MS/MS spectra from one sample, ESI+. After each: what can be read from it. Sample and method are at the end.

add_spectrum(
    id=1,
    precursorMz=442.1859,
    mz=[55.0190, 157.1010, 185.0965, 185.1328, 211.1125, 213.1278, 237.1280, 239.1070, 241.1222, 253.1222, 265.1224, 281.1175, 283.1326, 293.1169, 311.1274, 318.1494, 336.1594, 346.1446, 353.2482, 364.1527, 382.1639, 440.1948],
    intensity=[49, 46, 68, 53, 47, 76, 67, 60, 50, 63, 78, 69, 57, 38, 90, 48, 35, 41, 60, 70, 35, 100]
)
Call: Likely formula C24H27NO7 ([M+H]+, ion C24H28NO7+). (p = 0.82). It comes off at 10.5 min.
Peak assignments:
m/z 55.0190 C3H3O+
m/z 157.1010 C12H13+
m/z 185.0965 C13H13O+
m/z 185.1328 C14H17+
m/z 211.1125 C15H15O+
m/z 213.1278 C15H17O+
m/z 237.1280 C17H17O+
m/z 239.1070 C16H15O2+
m/z 241.1222 C16H17O2+
m/z 253.1222 C17H17O2+
m/z 265.1224 C18H17O2+
m/z 281.1175 C18H17O3+
m/z 318.1494 C21H20NO2+
m/z 336.1594 C21H22NO3+
m/z 346.1446 C22H20NO3+ (loss of C2H8O4)
m/z 364.1527 C19H24O7+•
Possible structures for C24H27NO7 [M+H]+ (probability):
Platensimycin, CC12CC34C=CC(=O)C(C)(CCC(=O)Nc5c(O)ccc(C(=O)O)c5O)C3C(CC1C4)O2: 0.43
Platencin A1, C=C1CC23C=CC(=O)C(C)(CCC(=O)Nc4c(O)ccc(C(=O)O)c4O)C2CC1CC3O: 0.09
Platencin a2, C=C1CC23C=CC(=O)C(C)(CCC(=O)Nc4c(O)ccc(C(=O)O)c4O)C2C(O)C1CC3: 0.08
other: 0.40

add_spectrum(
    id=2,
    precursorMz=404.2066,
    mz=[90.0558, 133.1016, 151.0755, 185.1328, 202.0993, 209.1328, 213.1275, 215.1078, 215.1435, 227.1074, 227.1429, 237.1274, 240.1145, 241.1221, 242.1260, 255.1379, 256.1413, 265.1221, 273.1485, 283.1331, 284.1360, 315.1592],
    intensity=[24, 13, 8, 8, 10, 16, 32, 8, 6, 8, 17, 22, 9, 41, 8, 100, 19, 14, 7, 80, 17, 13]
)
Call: Likely formula C22H29NO6 ([M+H]+, ion C22H30NO6+). (p = 0.87). It comes off at 10.6 min.
Peak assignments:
m/z 90.0558 C3H8NO2+
m/z 133.1016 C10H13+
m/z 151.0755 C9H11O2+
m/z 185.1328 C14H17+
m/z 202.0993 C13H14O2+•
m/z 209.1328 C16H17+
m/z 213.1275 C15H17O+
m/z 215.1078 C14H15O2+
m/z 215.1435 C15H19O+
m/z 227.1074 C15H15O2+
m/z 227.1429 C16H19O+
m/z 237.1274 C17H17O+
m/z 255.1379 C17H19O2+
m/z 273.1485 C17H21O3+
m/z 283.1331 C18H19O3+
m/z 315.1592 C19H23O4+ (loss of C3H7NO2)

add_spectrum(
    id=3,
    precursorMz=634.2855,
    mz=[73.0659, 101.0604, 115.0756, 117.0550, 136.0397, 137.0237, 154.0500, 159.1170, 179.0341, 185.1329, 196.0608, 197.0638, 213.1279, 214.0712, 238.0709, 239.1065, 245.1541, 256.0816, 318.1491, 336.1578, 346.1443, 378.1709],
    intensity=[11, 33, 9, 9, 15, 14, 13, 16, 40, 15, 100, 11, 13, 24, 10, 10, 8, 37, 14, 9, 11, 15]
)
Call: Formula candidates: C32H44NO12+ (92% of fragment height). Under C32H44NO12+: fragments: 378.1709 C23H24NO4+, 346.1443 C22H20NO3+, 318.1491 C21H20NO2+, 256.0816 C11H14NO6+, 245.1541 C16H21O2+, 239.1065 C16H15O2+, 238.0709 C11H12NO5+, 214.0712 C9H12NO5+, 213.1279 C15H17O+, 196.0608 C9H10NO4+, 185.1329 C14H17+, 179.0341 C9H7O4+, 159.1170 C12H15+, 154.0500 C7H8NO3+, 137.0237 C7H5O3+, 117.0550 C5H9O3+, 115.0756 C6H11O2+, 101.0604 C5H9O2+, 73.0659 C4H9O+. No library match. It comes off at 10.5 min.

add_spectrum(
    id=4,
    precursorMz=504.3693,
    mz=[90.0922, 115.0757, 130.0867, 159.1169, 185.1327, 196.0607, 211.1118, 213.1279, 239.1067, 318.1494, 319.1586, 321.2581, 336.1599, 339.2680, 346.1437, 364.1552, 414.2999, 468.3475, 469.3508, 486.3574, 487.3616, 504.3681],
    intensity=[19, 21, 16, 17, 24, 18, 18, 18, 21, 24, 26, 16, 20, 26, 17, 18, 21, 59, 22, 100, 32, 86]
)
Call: Ion formula probably C30H50NO5+. This scan alone may not settle the call. It comes off at 10.6 min.

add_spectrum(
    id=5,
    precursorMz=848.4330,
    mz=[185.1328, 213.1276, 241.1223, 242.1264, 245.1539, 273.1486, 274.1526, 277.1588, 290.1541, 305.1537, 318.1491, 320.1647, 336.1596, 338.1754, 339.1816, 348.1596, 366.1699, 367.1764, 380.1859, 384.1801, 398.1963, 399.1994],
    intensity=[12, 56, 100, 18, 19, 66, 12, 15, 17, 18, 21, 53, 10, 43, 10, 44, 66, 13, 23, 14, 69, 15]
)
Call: Likely formula C23H29NO6 ([2M+NH4]+, ion C46H62N3O12+). Another ion of the same compound would help confirm this. (p = 0.87). It comes off at 10.5 min.
Peak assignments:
m/z 185.1328 C14H17+
m/z 213.1276 C15H17O+
m/z 245.1539 C16H21O2+
m/z 273.1486 C17H21O3+
m/z 277.1588 C20H21O+
m/z 290.1541 C20H20NO+
m/z 318.1491 C21H20NO2+
m/z 320.1647 C21H22NO2+
m/z 336.1596 C21H22NO3+
m/z 338.1754 C21H24NO3+
m/z 348.1596 C22H22NO3+
m/z 366.1699 C22H24NO4+
m/z 367.1764 C19H27O7+
m/z 380.1859 C23H26NO4+
m/z 384.1801 C19H28O8+•
m/z 398.1963 C23H28NO5+

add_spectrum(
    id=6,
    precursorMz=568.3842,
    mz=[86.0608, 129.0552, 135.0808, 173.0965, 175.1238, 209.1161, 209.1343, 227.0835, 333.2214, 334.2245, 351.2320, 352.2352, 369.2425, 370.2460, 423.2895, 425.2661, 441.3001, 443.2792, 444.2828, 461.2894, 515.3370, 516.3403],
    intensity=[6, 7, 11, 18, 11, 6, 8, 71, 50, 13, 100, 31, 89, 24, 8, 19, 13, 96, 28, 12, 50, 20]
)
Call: Low-mass fragments fit 135.0808 C9H11O+, 129.0552 C6H9O3+, 86.0608 C4H8NO+. No formula scored well. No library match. It comes off at 10.6 min.

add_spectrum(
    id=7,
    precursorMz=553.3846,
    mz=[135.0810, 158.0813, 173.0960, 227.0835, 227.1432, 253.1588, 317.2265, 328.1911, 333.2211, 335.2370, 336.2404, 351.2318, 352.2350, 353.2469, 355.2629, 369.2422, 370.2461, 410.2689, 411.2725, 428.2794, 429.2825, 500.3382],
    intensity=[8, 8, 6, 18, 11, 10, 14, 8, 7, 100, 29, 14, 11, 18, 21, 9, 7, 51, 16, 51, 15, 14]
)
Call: Likely formula C30H49NO7 ([M+NH4]+, ion C30H53N2O7+). It comes off at 10.6 min.

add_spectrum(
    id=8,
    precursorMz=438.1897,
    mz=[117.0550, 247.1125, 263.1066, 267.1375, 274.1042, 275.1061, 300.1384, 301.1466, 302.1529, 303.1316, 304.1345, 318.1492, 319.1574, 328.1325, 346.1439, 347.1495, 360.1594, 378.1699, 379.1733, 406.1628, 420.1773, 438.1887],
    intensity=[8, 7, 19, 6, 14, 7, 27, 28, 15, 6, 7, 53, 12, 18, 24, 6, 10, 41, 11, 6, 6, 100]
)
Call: Neutral losses: C2H4O2 to 378.1699. Low-mass fragments fit 117.0550 C5H9O3+. No formula scored well. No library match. It comes off at 10.6 min.

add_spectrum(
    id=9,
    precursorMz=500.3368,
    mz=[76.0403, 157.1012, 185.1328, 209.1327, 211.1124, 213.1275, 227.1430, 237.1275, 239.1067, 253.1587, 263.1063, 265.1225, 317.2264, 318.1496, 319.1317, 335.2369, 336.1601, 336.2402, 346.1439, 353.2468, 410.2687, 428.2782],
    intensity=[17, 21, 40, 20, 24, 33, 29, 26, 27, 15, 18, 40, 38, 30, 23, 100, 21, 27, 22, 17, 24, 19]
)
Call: Ion formula probably C30H46NO5+. This scan alone may not settle the call. (p = 0.72). It comes off at 10.6 min.
Peak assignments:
m/z 76.0403 C2H6NO2+
m/z 157.1012 C12H13+
m/z 185.1328 C14H17+
m/z 209.1327 C16H17+
m/z 211.1124 C15H15O+
m/z 213.1275 C15H17O+
m/z 227.1430 C16H19O+
m/z 237.1275 C17H17O+
m/z 239.1067 C16H15O2+
m/z 253.1587 C18H21O+
m/z 265.1225 C18H17O2+
m/z 335.2369 C24H31O+
m/z 410.2687 C26H36NO3+ (loss of C4H10O2)

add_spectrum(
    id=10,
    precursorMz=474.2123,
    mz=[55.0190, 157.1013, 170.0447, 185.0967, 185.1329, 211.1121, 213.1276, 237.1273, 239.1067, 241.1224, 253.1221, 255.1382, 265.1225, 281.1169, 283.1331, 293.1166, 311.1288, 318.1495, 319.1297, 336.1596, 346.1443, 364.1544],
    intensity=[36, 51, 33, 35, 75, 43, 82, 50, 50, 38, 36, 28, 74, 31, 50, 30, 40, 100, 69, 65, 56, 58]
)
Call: Probably not a sample metabolite as such: calcium adduct ion, CaC16H39N4O7Cl+. (p = 0.51). It comes off at 10.5 min.

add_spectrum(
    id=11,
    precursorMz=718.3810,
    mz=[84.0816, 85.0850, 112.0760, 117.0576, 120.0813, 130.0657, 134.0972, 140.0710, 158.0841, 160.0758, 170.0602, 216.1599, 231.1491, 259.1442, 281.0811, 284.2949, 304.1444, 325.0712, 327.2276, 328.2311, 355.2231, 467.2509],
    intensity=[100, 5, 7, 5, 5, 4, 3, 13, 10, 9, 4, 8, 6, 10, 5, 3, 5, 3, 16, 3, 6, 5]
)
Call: Low-mass fragments fit 140.0710 C7H10NO2+, 120.0813 C8H10N+, 112.0760 C6H10NO+, 84.0816 C5H10N+. Possible markers: 84.0816 (lysine or pipecolate immonium). No formula scored well. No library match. It comes off at 10.6 min.

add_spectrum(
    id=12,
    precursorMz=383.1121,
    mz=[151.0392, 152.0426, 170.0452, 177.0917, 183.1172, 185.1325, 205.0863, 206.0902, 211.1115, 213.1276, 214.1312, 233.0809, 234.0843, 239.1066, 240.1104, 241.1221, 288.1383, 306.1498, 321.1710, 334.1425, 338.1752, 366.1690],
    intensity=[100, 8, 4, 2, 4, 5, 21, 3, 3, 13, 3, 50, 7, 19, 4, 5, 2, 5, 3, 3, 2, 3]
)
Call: Likely formula C21H18O7 ([M+H]+, ion C21H19O7+). (p = 0.84). It comes off at 10.6 min.
Peak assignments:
m/z 151.0392 C8H7O3+
m/z 205.0863 C12H13O3+
m/z 233.0809 C13H13O4+
m/z 239.1066 C16H15O2+
Possible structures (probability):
mitorubrin, CC=CC1=CC2=CC(=O)C(C)(OC(=O)c3c(C)cc(O)cc3O)C(=O)C2=CO1 as [M+H]+: 0.31
Talaraculone F, Cc1cc(O)cc(O)c1C(=O)OC1C2=COC(C=CCO)=CC2=CC(=O)C1(C)O as [M+H-H2O]+: 0.06
Purpurquinone C, CC=CC1=CC2=CC(=O)C(C)(OC(=O)c3c(C)cc(O)cc3O)C(=O)C2(O)CO1 as [M+H-H2O]+: 0.05
other: 0.58

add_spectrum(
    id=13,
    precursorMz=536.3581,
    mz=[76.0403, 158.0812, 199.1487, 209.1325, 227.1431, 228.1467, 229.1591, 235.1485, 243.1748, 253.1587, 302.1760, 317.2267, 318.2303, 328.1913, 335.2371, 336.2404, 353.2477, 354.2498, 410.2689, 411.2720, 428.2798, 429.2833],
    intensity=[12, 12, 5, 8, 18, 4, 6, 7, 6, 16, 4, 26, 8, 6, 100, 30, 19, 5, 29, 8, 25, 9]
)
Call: Likely formula C30H49NO7 ([M+H]+, ion C30H50NO7+). Some main peaks are unassigned, so the spectrum may be mixed. It comes off at 10.5 min.

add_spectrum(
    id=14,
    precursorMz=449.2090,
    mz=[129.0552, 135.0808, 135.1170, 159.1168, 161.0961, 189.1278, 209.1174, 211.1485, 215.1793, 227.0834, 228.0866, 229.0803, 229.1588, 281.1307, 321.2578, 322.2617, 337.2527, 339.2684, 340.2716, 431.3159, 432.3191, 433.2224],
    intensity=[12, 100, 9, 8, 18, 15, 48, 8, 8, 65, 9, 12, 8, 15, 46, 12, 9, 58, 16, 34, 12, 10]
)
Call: Likely formula C25H33ClO5 ([M+H]+, ion C25H34ClO5+). Class: Benzene and substituted derivatives. (p = 0.77). It comes off at 10.5 min.
Peak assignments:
m/z 129.0552 C6H9O3+
m/z 135.0808 C9H11O+
m/z 135.1170 C10H15+
m/z 159.1168 C12H15+
m/z 161.0961 C11H13O+
m/z 189.1278 C13H17O+
m/z 209.1174 C12H17O3+
m/z 211.1485 C16H19+
m/z 215.1793 C16H23+
m/z 227.0834 C12H16ClO2+
m/z 229.1588 C16H21O+
m/z 281.1307 C16H22ClO2+
m/z 337.2527 C24H33O+

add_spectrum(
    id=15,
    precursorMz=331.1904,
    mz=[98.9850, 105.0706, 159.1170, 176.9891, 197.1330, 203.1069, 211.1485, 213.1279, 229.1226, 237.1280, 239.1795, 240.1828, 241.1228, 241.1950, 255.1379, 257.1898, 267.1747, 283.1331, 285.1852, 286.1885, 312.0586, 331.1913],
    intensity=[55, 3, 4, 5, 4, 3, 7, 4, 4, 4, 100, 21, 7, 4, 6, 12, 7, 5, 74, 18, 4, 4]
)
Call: Likely formula C20H26O4 ([M+H]+, ion C20H27O4+). (p = 0.82). It comes off at 10.5 min.
Peak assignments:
m/z 211.1485 C16H19+
m/z 213.1279 C15H17O+
m/z 229.1226 C15H17O2+
m/z 237.1280 C17H17O+ (loss of C3H10O3)
m/z 239.1795 C18H23+ (loss of C2H4O4)
m/z 241.1228 C16H17O2+ (loss of C4H10O2)
m/z 241.1950 C18H25+ (loss of C2H2O4)
m/z 255.1379 C17H19O2+ (loss of C3H8O2)
m/z 257.1898 C18H25O+ (loss of C2H2O3)
m/z 267.1747 C19H23O+ (loss of CH2O2 + H2O)
m/z 283.1331 C18H19O3+ (loss of C2H8O)
m/z 285.1852 C19H25O2+ (loss of CH2O2)
m/z 331.1913 C20H27O4+ precursor

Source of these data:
Organism: Fusarium fujikuroi
Mass spectrometer: Q Exactive
Study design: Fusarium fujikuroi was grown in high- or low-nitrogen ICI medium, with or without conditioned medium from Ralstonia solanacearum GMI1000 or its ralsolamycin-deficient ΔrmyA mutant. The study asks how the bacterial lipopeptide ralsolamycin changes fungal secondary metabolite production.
Medium: low-nitrogen ICI medium (6 mM NH4NO3)
Material: culture extract
Treatment: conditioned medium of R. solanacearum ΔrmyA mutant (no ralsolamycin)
Project: Fusarium
Accession: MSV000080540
